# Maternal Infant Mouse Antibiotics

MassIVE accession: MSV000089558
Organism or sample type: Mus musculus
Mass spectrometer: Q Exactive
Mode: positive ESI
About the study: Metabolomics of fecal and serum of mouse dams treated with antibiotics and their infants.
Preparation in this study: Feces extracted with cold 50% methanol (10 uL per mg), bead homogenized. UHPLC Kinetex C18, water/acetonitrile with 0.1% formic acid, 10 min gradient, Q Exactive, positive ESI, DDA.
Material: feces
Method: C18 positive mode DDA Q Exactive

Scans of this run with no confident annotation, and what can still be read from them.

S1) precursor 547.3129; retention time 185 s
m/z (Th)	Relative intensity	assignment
178.0865	100.0	C10H12NO2+
177.0549	42.7	C10H9O3+
86.0966	39.2	C5H12N+
291.1707	39.0	C16H23N2O3+
116.0708	34.9	C5H10NO2+
319.1657	30.8	C17H23N2O4+
120.0809	22.9	C8H10N+
126.0222	20.4
229.1550	15.1	C11H21N2O3+
178.0582	12.8
207.0653	9.9	C11H11O4+
335.2373	9.7	C24H31O+
145.0287	9.2	C9H5O2+
179.0899	8.5
85.0286	7.7	C4H5O2+
292.1743	6.7
320.1696	5.8
70.0656	5.6	C4H8N+
460.2522	4.7
81.0702	4.4	C6H9+
317.2272	4.0	C24H29+
121.1014	3.9
Call: C28H43N4O7+; most likely C28H42N4O7 as [M+H]+. No structure assigned. (p = 0.75)

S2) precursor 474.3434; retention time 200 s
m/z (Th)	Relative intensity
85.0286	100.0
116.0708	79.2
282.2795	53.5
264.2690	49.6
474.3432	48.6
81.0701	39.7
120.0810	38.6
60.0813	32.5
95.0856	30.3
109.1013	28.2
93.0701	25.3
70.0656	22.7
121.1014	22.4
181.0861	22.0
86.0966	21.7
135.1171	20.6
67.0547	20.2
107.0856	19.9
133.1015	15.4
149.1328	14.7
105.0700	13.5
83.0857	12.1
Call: Tentative formulas, best first: C25H48NO7+, score 0.87. If C25H48NO7+: main product ions: 282.2795 C18H36NO+, 264.2690 C18H34N+, 181.0861 C10H13O3+, 149.1328 C11H17+, 135.1171 C10H15+, 133.1015 C10H13+, 121.1014 C9H13+, 109.1013 C8H13+, 107.0856 C8H11+, 105.0700 C8H9+, 95.0856 C7H11+, 93.0701 C7H9+, 85.0286 C4H5O2+, 83.0857 C6H11+, 81.0701 C6H9+, 67.0547 C5H7+.

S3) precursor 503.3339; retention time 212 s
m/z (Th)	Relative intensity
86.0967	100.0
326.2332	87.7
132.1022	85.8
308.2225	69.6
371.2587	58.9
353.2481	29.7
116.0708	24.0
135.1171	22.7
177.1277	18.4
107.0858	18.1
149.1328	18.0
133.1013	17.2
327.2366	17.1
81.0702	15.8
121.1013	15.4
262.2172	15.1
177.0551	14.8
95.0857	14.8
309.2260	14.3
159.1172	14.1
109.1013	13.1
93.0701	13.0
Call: By mass alone: 159.1172 C12H15+, 149.1328 C11H17+, 135.1171 C10H15+, 133.1013 C10H13+, 132.1022 C6H14NO2+, 121.1013 C9H13+, 116.0708 C5H10NO2+, 109.1013 C8H13+, 107.0858 C8H11+, 95.0857 C7H11+, 93.0701 C7H9+, 86.0967 C5H12N+, 81.0702 C6H9+. Commonly read as 86.0967 (leucine or isoleucine immonium), though other structures fit. Tentative formulas, best first: C25H47N2O8+, score 0.43.

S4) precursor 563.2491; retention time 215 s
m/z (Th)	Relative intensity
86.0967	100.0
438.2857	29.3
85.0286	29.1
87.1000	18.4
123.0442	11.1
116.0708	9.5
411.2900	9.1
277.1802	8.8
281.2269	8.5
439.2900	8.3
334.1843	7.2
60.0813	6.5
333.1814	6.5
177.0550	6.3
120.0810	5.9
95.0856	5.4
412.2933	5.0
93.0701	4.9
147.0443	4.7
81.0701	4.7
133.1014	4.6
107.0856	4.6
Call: By mass alone: 123.0442 C7H7O2+, 120.0810 C8H10N+, 116.0708 C5H10NO2+, 95.0856 C7H11+, 86.0967 C5H12N+, 85.0286 C4H5O2+, 60.0813 C3H10N+. Commonly read as 86.0967 (leucine or isoleucine immonium), 85.0286 (the acylcarnitine marker), though other structures fit.

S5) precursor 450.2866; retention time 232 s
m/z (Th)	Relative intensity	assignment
85.0287	100.0	C4H5O2+
450.2852	43.4	precursor
60.0813	26.2	C3H10N+
81.0701	20.2	C6H9+
95.0857	19.5	C7H11+
119.0857	18.3	C9H11+
107.0857	17.5	C8H11+
131.0859	16.7	C10H11+
105.0701	16.0	C8H9+
133.1015	15.9	C10H13+
93.0701	15.2	C7H9+
144.1022	13.6	C7H14NO2+
159.1172	13.0	C12H15+
145.1014	12.4	C11H13+
79.0545	11.3	C6H7+
67.0547	11.2	C5H7+
147.1169	10.9	C11H15+
157.1019	10.8	C12H13+
109.1015	10.7	C8H13+
91.0545	10.4	C7H7+
165.0912	9.9	C10H13O2+
117.0702	8.1	C9H9+
Call: A weak lead: CAR 18:5;O2, C25H39NO6, [M+H]+. (p = 0.79)

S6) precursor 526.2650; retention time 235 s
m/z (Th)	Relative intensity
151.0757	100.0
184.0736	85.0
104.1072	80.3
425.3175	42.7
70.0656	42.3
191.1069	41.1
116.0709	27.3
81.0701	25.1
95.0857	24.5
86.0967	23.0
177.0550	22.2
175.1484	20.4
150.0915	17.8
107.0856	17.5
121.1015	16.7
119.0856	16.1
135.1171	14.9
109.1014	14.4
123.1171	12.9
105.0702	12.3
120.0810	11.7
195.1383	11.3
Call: Tentative formulas, best first: C26H40NO10+, score 0.81. If C26H40NO10+: assigned ions: 195.1383 C12H19O2+, 191.1069 C12H15O2+, 177.0550 C10H9O3+, 175.1484 C13H19+, 151.0757 C9H11O2+, 150.0915 C9H12NO+, 135.1171 C10H15+, 123.1171 C9H15+, 121.1015 C9H13+, 119.0856 C9H11+, 109.1014 C8H13+, 107.0856 C8H11+, 105.0702 C8H9+, 95.0857 C7H11+, 81.0701 C6H9+.

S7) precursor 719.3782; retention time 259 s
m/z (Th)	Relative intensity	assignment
165.0913	100.0	C10H13O2+
89.0599	18.9
126.0223	16.5
374.2370	14.1	C25H30N2O+•
86.0966	12.6	C5H12N+
59.0497	11.1	C3H7O+
166.0945	9.2
116.0707	7.7	C5H10NO2+
81.0703	5.4	C6H9+
95.0856	5.4	C7H11+
133.0863	5.0
121.1014	4.9	C9H13+
292.1586	4.9
109.1013	4.7	C8H13+
91.8927	4.0
123.1170	3.6
91.8904	3.4
512.5405	3.2
531.6043	3.1
679.7531	3.1
303.3352	3.0
102.0255	2.9
Call: Best ion formula, uncertain: C38H51N6O8+. (p = 0.58).
Possible structures for C38H47N5O8 [M+NH4]+ (probability): 39% COc1cc(CN2C(=O)N(C(CNC(CC(=O)O)c3ccc(OC)c(OC)c3)CC3CC3)C(=O)C2(C)C)ccc1NC(=O)Nc1ccccc1C; 61% not listed

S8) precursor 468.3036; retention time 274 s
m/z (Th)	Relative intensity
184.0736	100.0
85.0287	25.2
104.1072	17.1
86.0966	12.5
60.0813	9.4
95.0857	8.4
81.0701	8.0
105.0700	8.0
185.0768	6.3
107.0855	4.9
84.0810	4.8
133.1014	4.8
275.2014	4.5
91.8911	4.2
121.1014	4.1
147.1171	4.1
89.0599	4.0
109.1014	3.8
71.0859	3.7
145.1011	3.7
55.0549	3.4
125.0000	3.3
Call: By mass alone: 105.0700 C8H9+, 104.1072 C5H14NO+, 95.0857 C7H11+, 86.0966 C5H12N+, 85.0287 C4H5O2+, 81.0701 C6H9+, 60.0813 C3H10N+. Commonly read as 104.1072 (choline), 85.0287 (the acylcarnitine marker), though other structures fit.

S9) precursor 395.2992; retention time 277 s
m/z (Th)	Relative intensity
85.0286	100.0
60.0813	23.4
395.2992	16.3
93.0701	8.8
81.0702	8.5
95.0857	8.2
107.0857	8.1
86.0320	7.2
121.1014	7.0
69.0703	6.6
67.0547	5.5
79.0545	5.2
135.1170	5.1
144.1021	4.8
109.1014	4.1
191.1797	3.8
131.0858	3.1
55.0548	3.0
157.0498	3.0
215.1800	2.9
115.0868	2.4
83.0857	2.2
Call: By mass alone: 135.1170 C10H15+, 121.1014 C9H13+, 107.0857 C8H11+, 95.0857 C7H11+, 93.0701 C7H9+, 85.0286 C4H5O2+, 81.0702 C6H9+, 79.0545 C6H7+, 69.0703 C5H9+, 67.0547 C5H7+, 60.0813 C3H10N+. Commonly read as 85.0286 (the acylcarnitine marker), though other structures fit.

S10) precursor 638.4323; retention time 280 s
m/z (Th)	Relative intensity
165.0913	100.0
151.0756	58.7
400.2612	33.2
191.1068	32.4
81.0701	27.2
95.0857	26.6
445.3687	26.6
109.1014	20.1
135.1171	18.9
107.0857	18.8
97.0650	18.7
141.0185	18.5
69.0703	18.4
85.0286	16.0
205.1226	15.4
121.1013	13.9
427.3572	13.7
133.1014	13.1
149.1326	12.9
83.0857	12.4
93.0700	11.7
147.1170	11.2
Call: By mass alone: 165.0913 C10H13O2+, 151.0756 C9H11O2+, 149.1326 C11H17+, 147.1170 C11H15+, 141.0185 C6H5O4+, 135.1171 C10H15+, 133.1014 C10H13+, 121.1013 C9H13+, 109.1014 C8H13+, 107.0857 C8H11+, 97.0650 C6H9O+, 95.0857 C7H11+, 93.0700 C7H9+, 85.0286 C4H5O2+, 83.0857 C6H11+, 81.0701 C6H9+, 69.0703 C5H9+. Tentative formulas, best first: C32H66NO7P2+, score 0.36.

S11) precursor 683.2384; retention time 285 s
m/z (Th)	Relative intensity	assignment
299.1394	100.0
300.1429	19.3
282.2793	12.7
89.0599	5.1	C4H9O2+
95.0857	4.9	C7H11+
397.1069	4.8
271.1438	4.0
73.0288	3.3
59.0496	3.0
81.0701	2.6
67.0546	2.4
543.6556	2.4
197.0812	2.4
135.1169	2.3
133.0859	2.3
171.9792	2.2
300.2900	2.1
273.1240	2.1
159.1168	2.0
Call: Best ion formula, uncertain: C33H39N4O10S+. (p = 0.66).
Possible structures for C33H38N4O10S [M+H]+ (probability): 7% C=CC1=C(C)C(=Cc2[nH]c(Cc3[nH]c(C=C4NC(=O)C(C)=C4CCOS(=O)(=O)O)c(C)c3CCC(=O)O)c(CCC(=O)O)c2C)NC1=O (in silico); 4% C=CC1=C(C)C(=O)NC1=Cc1[nH]c(Cc2[nH]c(C=C3NC(=O)C(CCOS(=O)(=O)O)=C3C)c(C)c2CCC(=O)O)c(CCC(=O)O)c1C (in silico); 89% not listed

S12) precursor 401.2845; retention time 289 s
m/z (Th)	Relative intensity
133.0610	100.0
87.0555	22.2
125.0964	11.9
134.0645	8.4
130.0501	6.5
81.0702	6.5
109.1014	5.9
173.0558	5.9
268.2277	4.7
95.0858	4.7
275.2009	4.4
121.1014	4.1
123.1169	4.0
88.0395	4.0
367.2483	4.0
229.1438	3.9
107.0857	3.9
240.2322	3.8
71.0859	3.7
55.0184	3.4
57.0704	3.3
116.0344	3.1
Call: Best ion formula, uncertain: C20H38N3O5+. The selected precursor is its M+1 isotope peak. (p = 0.63)

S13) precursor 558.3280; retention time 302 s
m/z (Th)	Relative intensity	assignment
123.0442	100.0	C7H7O2+
333.2431	70.8	C21H33O3+
81.0701	42.8	C6H9+
95.0859	39.4	C7H11+
385.2737	34.3	C25H37O3+
67.0547	33.3	C5H7+
104.1072	31.3	C5H14NO+
365.2693	28.3	C22H37O4+
79.0545	28.2	C6H7+
93.0701	27.5	C7H9+
147.0443	22.1	C9H7O2+
133.1014	19.9	C10H13+
89.0599	19.5	C4H9O2+
334.2463	18.9
105.0700	18.6	C8H9+
98.9844	18.4
117.0701	18.0	C9H9+
55.0548	17.3	C4H7+
119.0858	16.9	C9H11+
69.0703	16.4	C5H9+
91.0544	16.3	C7H7+
357.2435	15.5
Call: Best ion formula, uncertain: C28H48NO10+. (p = 0.77)

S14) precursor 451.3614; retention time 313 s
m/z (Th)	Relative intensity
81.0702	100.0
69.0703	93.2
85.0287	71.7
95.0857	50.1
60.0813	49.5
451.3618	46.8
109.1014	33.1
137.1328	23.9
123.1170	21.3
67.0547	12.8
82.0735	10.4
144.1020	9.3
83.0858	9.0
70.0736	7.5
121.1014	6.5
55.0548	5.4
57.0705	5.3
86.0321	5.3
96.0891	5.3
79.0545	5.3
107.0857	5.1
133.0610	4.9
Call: Best ion formula, uncertain: C27H48NO4+. The selected precursor is its M+1 isotope peak. (p = 0.59)

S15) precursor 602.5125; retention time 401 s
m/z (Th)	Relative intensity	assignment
177.1276	100.0	C12H17O+
263.1647	74.9	C16H23O3+
207.1019	55.9	C12H15O3+
87.0442	50.9	C4H7O2+
89.0599	39.4
121.0650	20.9	C8H9O+
542.4916	19.5	C34H65NNaO2+ loss of C2H4O2
264.2691	19.1	C18H34N+
133.0861	18.7
57.0704	16.7	C4H9+
71.0859	11.6	C5H11+
91.8918	11.1
146.9823	10.6
97.1014	8.9	C7H13+
163.0755	8.8	C10H11O2+
83.0859	8.5	C6H11+
55.0548	8.5	C4H7+
81.0702	8.2	C6H9+
95.0857	8.0	C7H11+
543.4955	7.8
121.1014	7.6	C9H13+
119.0859	7.4	C9H11+
Call: C36H69NNaO4+; most likely C36H69NO4 as [M+Na]+. No structure assigned. Another ion of the same compound would help confirm this. (p = 0.75)
